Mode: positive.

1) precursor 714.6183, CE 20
59.050 999 C3H7O+
101.060 344 C5H9O2+
115.076 236 C6H11O2+
117.091 636 C6H13O2+
143.016 506
175.133 361
228.123 260
252.133 208 C15H19NNaO+
551.504 364
572.023 202
ID: Tentative composition C47H81NNaO2+. This ion alone may not settle the call. tR 1153 s.

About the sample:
Species: Homo sapiens
Acquired on: Thermo Q Exactive Plus Orbitrap
Study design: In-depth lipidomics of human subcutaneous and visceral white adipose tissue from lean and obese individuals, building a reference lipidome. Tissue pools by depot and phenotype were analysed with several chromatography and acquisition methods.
Material: adipose tissue
Clinical group: obese
Sample: depot location: Visceral
Study: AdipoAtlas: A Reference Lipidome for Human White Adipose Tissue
